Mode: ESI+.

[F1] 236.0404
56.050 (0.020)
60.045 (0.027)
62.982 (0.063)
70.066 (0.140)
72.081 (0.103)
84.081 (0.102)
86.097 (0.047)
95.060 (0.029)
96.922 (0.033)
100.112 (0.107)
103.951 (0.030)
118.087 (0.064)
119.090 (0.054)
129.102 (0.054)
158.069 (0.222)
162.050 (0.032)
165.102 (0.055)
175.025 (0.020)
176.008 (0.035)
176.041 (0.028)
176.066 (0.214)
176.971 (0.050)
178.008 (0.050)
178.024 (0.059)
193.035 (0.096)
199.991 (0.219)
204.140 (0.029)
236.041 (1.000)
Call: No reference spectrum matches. Formula: undetermined. Mass differences fit HNCO to 193.035. Low-mass fragments fit 60.045 C2H6NO+. Eluted at 18 s.

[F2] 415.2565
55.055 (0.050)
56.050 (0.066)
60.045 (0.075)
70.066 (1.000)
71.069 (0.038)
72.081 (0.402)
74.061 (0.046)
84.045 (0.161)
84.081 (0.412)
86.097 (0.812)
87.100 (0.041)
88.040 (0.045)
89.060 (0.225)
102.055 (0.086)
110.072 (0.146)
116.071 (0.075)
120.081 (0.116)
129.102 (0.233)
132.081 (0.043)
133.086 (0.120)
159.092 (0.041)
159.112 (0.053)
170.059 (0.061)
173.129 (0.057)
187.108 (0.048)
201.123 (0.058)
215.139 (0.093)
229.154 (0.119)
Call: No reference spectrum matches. Formula: undetermined. Low-mass fragments fit 120.081 C8H10N+, 116.071 C5H10NO2+, 110.072 C5H8N3+, 102.055 C4H8NO2+, 89.060 C4H9O2+, 86.097 C5H12N+, 84.081 C5H10N+, 84.045 C4H6NO+, 72.081 C4H10N+, 70.066 C4H8N+, 60.045 C2H6NO+, 56.050 C3H6N+. Eluted at 135 s.

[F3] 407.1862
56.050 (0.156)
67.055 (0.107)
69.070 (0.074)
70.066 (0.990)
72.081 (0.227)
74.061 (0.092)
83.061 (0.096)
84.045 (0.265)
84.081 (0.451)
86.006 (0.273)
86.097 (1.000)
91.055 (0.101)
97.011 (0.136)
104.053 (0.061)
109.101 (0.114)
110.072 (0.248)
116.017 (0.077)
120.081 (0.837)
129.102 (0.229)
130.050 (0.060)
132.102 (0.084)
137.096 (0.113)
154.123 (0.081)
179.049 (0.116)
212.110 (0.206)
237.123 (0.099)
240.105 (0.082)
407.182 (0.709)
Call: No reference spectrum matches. Formula: undetermined. Low-mass fragments fit 137.096 C9H13O+, 132.102 C6H14NO2+, 130.050 C5H8NO3+, 120.081 C8H10N+, 109.101 C8H13+, 91.055 C7H7+, 86.097 C5H12N+, 84.081 C5H10N+, 84.045 C4H6NO+, 83.061 C4H7N2+, 74.061 C3H8NO+, 72.081 C4H10N+, 70.066 C4H8N+, 69.070 C5H9+, 67.055 C5H7+, 56.050 C3H6N+. Eluted at 139 s.

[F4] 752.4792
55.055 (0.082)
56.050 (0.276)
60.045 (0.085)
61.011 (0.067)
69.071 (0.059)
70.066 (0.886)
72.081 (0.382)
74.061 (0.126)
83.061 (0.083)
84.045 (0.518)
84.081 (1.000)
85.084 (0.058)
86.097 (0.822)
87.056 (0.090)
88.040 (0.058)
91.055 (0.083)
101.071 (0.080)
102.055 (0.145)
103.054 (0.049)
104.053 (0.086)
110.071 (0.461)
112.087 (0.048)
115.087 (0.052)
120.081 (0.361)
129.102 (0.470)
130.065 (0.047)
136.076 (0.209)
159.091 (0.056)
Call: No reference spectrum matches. Tentative formulas, best first: C38H66N5O10+ (score 0.09, explains 95%). Low-mass fragments fit 159.091 C10H11N2+, 120.081 C8H10N+, 115.087 C5H11N2O+, 110.071 C5H8N3+, 102.055 C4H8NO2+, 101.071 C4H9N2O+, 91.055 C7H7+, 88.040 C3H6NO2+, 87.056 C3H7N2O+, 86.097 C5H12N+, 84.081 C5H10N+, 84.045 C4H6NO+, 83.061 C4H7N2+, 74.061 C3H8NO+, 72.081 C4H10N+, 70.066 C4H8N+, 69.071 C5H9+, 60.045 C2H6NO+, 56.050 C3H6N+, 55.055 C4H7+. Eluted at 145 s.

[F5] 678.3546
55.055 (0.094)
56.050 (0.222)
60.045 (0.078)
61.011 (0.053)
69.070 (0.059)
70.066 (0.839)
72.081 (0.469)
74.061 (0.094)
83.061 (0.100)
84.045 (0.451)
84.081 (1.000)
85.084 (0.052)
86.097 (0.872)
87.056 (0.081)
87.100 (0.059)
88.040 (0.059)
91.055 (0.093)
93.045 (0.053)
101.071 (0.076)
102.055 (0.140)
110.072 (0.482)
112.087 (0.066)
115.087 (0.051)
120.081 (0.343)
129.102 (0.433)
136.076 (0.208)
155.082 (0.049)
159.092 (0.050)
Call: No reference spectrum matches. Tentative formulas, best first: C29H52N5O13+ (score 0.09, explains 100%). Low-mass fragments fit 120.081 C8H10N+, 115.087 C5H11N2O+, 112.087 C5H10N3+, 110.072 C5H8N3+, 102.055 C4H8NO2+, 101.071 C4H9N2O+, 93.045 C5H5N2+, 91.055 C7H7+, 88.040 C3H6NO2+, 87.056 C3H7N2O+, 86.097 C5H12N+, 84.081 C5H10N+, 84.045 C4H6NO+, 83.061 C4H7N2+, 74.061 C3H8NO+, 72.081 C4H10N+, 70.066 C4H8N+, 69.070 C5H9+, 60.045 C2H6NO+, 56.050 C3H6N+, 55.055 C4H7+. Eluted at 145 s.

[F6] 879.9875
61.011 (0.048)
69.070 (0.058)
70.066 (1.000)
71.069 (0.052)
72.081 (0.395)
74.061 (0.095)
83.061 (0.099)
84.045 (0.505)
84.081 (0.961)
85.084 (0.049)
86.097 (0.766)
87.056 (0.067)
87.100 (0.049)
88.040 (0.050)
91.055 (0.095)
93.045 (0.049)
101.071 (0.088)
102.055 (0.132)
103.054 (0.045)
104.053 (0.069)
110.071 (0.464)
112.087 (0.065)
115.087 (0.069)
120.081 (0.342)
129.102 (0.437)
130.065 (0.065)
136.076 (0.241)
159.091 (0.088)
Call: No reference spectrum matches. Formula: undetermined. Low-mass fragments fit 159.091 C10H11N2+, 130.065 C9H8N+, 120.081 C8H10N+, 115.087 C5H11N2O+, 112.087 C5H10N3+, 110.071 C5H8N3+, 102.055 C4H8NO2+, 101.071 C4H9N2O+, 91.055 C7H7+, 87.056 C3H7N2O+, 86.097 C5H12N+, 84.081 C5H10N+, 84.045 C4H6NO+, 83.061 C4H7N2+, 74.061 C3H8NO+, 72.081 C4H10N+, 70.066 C4H8N+, 69.070 C5H9+. Eluted at 146 s.

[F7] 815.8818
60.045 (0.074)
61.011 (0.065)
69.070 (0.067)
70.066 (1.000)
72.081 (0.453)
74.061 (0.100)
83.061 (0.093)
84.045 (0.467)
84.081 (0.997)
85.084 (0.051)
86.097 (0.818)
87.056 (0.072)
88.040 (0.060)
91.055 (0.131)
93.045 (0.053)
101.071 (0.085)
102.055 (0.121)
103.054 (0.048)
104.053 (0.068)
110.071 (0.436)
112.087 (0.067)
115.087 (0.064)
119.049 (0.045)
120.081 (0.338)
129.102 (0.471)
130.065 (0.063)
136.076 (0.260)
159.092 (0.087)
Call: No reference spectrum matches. Formula: undetermined. Low-mass fragments fit 159.092 C10H11N2+, 130.065 C9H8N+, 120.081 C8H10N+, 115.087 C5H11N2O+, 112.087 C5H10N3+, 110.071 C5H8N3+, 102.055 C4H8NO2+, 101.071 C4H9N2O+, 93.045 C5H5N2+, 91.055 C7H7+, 88.040 C3H6NO2+, 87.056 C3H7N2O+, 86.097 C5H12N+, 84.081 C5H10N+, 84.045 C4H6NO+, 83.061 C4H7N2+, 74.061 C3H8NO+, 72.081 C4H10N+, 70.066 C4H8N+, 69.070 C5H9+, 60.045 C2H6NO+. Eluted at 146 s.

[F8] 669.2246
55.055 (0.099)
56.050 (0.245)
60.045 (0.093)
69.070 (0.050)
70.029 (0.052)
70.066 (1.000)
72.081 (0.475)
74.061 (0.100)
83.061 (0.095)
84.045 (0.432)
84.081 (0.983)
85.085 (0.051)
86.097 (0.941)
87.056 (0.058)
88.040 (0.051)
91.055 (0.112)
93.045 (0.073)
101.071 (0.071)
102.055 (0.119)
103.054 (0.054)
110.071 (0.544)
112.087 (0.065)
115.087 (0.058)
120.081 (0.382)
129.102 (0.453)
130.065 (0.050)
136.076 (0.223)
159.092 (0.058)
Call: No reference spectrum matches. Formula: undetermined. Low-mass fragments fit 159.092 C10H11N2+, 130.065 C9H8N+, 120.081 C8H10N+, 115.087 C5H11N2O+, 112.087 C5H10N3+, 110.071 C5H8N3+, 103.054 C8H7+, 102.055 C4H8NO2+, 101.071 C4H9N2O+, 93.045 C5H5N2+, 91.055 C7H7+, 88.040 C3H6NO2+, 87.056 C3H7N2O+, 86.097 C5H12N+, 84.081 C5H10N+, 84.045 C4H6NO+, 83.061 C4H7N2+, 74.061 C3H8NO+, 72.081 C4H10N+, 70.066 C4H8N+, 70.029 C3H4NO+, 69.070 C5H9+, 60.045 C2H6NO+, 56.050 C3H6N+, 55.055 C4H7+. Eluted at 147 s.

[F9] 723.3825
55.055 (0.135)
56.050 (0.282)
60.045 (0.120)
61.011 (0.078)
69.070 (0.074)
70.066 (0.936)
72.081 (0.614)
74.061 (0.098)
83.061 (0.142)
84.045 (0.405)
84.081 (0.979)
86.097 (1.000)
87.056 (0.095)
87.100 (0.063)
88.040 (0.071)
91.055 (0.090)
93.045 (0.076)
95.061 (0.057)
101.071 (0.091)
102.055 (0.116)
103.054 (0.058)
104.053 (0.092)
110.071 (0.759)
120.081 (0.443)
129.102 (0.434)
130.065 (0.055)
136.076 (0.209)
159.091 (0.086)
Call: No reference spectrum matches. Formula: undetermined. Low-mass fragments fit 159.091 C10H11N2+, 130.065 C9H8N+, 120.081 C8H10N+, 110.071 C5H8N3+, 103.054 C8H7+, 102.055 C4H8NO2+, 101.071 C4H9N2O+, 95.061 C5H7N2+, 93.045 C5H5N2+, 91.055 C7H7+, 88.040 C3H6NO2+, 87.056 C3H7N2O+, 86.097 C5H12N+, 84.081 C5H10N+, 84.045 C4H6NO+, 83.061 C4H7N2+, 74.061 C3H8NO+, 72.081 C4H10N+, 70.066 C4H8N+, 69.070 C5H9+, 60.045 C2H6NO+, 56.050 C3H6N+, 55.055 C4H7+. Eluted at 148 s.

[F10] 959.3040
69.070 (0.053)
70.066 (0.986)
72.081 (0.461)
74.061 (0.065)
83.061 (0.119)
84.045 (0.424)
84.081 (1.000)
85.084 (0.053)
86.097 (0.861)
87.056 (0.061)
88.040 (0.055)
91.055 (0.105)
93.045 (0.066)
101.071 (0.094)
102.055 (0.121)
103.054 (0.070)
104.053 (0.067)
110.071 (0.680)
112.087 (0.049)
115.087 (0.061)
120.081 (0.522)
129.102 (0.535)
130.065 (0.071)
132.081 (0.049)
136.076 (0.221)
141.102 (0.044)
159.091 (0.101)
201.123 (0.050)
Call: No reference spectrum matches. Formula: undetermined. Low-mass fragments fit 159.091 C10H11N2+, 130.065 C9H8N+, 120.081 C8H10N+, 115.087 C5H11N2O+, 110.071 C5H8N3+, 103.054 C8H7+, 102.055 C4H8NO2+, 101.071 C4H9N2O+, 93.045 C5H5N2+, 91.055 C7H7+, 88.040 C3H6NO2+, 87.056 C3H7N2O+, 86.097 C5H12N+, 84.081 C5H10N+, 84.045 C4H6NO+, 83.061 C4H7N2+, 74.061 C3H8NO+, 72.081 C4H10N+, 70.066 C4H8N+, 69.070 C5H9+. Eluted at 148 s.

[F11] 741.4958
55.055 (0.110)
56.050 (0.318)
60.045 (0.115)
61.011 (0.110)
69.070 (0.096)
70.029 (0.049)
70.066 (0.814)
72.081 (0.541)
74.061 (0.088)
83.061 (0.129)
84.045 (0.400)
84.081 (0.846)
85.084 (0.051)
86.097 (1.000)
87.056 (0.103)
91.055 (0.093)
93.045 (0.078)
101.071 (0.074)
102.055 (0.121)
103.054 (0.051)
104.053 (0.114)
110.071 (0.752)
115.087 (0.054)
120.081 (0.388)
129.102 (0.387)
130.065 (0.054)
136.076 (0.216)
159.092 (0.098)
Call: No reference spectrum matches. Formula: undetermined. Low-mass fragments fit 159.092 C10H11N2+, 130.065 C9H8N+, 120.081 C8H10N+, 115.087 C5H11N2O+, 110.071 C5H8N3+, 103.054 C8H7+, 102.055 C4H8NO2+, 101.071 C4H9N2O+, 93.045 C5H5N2+, 91.055 C7H7+, 87.056 C3H7N2O+, 86.097 C5H12N+, 84.081 C5H10N+, 84.045 C4H6NO+, 83.061 C4H7N2+, 74.061 C3H8NO+, 72.081 C4H10N+, 70.066 C4H8N+, 69.070 C5H9+, 60.045 C2H6NO+, 56.050 C3H6N+, 55.055 C4H7+. Eluted at 148 s.

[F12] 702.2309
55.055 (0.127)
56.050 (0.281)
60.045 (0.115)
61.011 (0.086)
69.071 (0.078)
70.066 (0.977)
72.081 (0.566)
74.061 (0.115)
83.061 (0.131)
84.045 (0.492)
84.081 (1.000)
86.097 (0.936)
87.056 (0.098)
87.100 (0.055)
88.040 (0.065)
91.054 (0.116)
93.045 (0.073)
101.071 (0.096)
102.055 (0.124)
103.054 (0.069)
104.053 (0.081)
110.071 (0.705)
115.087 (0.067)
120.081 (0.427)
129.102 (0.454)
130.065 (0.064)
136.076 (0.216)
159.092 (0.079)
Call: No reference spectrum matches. Formula: undetermined. Low-mass fragments fit 159.092 C10H11N2+, 130.065 C9H8N+, 120.081 C8H10N+, 115.087 C5H11N2O+, 110.071 C5H8N3+, 103.054 C8H7+, 102.055 C4H8NO2+, 101.071 C4H9N2O+, 93.045 C5H5N2+, 91.054 C7H7+, 88.040 C3H6NO2+, 87.056 C3H7N2O+, 86.097 C5H12N+, 84.081 C5H10N+, 84.045 C4H6NO+, 83.061 C4H7N2+, 74.061 C3H8NO+, 72.081 C4H10N+, 70.066 C4H8N+, 69.071 C5H9+, 60.045 C2H6NO+, 56.050 C3H6N+, 55.055 C4H7+. Eluted at 148 s.

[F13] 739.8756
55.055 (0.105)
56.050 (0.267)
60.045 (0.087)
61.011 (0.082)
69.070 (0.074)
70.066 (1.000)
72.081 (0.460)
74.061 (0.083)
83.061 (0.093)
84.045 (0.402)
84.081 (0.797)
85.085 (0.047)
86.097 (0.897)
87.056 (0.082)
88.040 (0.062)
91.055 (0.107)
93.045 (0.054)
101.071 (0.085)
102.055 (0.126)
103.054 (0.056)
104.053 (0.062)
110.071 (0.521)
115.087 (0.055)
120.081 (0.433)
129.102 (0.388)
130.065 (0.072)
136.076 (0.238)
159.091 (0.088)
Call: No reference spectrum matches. Formula: undetermined. Low-mass fragments fit 159.091 C10H11N2+, 130.065 C9H8N+, 120.081 C8H10N+, 115.087 C5H11N2O+, 110.071 C5H8N3+, 103.054 C8H7+, 102.055 C4H8NO2+, 101.071 C4H9N2O+, 93.045 C5H5N2+, 91.055 C7H7+, 88.040 C3H6NO2+, 87.056 C3H7N2O+, 86.097 C5H12N+, 84.081 C5H10N+, 84.045 C4H6NO+, 83.061 C4H7N2+, 74.061 C3H8NO+, 72.081 C4H10N+, 70.066 C4H8N+, 69.070 C5H9+, 60.045 C2H6NO+, 56.050 C3H6N+, 55.055 C4H7+. Eluted at 152 s.

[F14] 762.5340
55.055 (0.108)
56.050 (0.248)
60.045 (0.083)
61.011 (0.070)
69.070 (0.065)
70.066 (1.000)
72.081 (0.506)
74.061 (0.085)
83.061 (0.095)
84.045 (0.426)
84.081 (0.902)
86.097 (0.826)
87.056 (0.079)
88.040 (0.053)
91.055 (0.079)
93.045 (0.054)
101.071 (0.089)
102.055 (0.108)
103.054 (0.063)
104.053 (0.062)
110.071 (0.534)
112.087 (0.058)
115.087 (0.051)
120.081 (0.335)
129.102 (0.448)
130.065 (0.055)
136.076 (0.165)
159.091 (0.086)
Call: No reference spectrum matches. Formula: undetermined. Low-mass fragments fit 159.091 C10H11N2+, 130.065 C9H8N+, 120.081 C8H10N+, 115.087 C5H11N2O+, 112.087 C5H10N3+, 110.071 C5H8N3+, 103.054 C8H7+, 102.055 C4H8NO2+, 101.071 C4H9N2O+, 93.045 C5H5N2+, 91.055 C7H7+, 88.040 C3H6NO2+, 87.056 C3H7N2O+, 86.097 C5H12N+, 84.081 C5H10N+, 84.045 C4H6NO+, 83.061 C4H7N2+, 74.061 C3H8NO+, 72.081 C4H10N+, 70.066 C4H8N+, 69.070 C5H9+, 60.045 C2H6NO+, 56.050 C3H6N+, 55.055 C4H7+. Eluted at 155 s.

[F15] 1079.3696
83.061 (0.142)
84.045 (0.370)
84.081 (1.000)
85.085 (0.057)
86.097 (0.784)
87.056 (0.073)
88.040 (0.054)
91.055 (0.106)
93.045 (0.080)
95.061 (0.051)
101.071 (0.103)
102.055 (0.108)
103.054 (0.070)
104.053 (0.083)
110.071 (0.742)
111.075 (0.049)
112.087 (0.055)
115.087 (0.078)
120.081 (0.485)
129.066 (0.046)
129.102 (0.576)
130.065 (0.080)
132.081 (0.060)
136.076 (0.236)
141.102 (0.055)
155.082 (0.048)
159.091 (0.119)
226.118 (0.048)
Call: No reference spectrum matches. Formula: undetermined. Low-mass fragments fit 159.091 C10H11N2+, 132.081 C9H10N+, 130.065 C9H8N+, 120.081 C8H10N+, 115.087 C5H11N2O+, 112.087 C5H10N3+, 110.071 C5H8N3+, 103.054 C8H7+, 102.055 C4H8NO2+, 101.071 C4H9N2O+, 95.061 C5H7N2+, 93.045 C5H5N2+, 91.055 C7H7+, 88.040 C3H6NO2+, 87.056 C3H7N2O+, 86.097 C5H12N+, 84.081 C5H10N+, 84.045 C4H6NO+, 83.061 C4H7N2+. Eluted at 156 s.

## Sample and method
Sample origin: Golden Syrian hamster
Mass spectrometer: Q Exactive Plus
Study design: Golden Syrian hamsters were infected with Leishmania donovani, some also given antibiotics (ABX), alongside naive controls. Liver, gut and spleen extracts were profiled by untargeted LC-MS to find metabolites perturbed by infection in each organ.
Material: gut
Treatment: no antibiotics
Health: uninfected
Method: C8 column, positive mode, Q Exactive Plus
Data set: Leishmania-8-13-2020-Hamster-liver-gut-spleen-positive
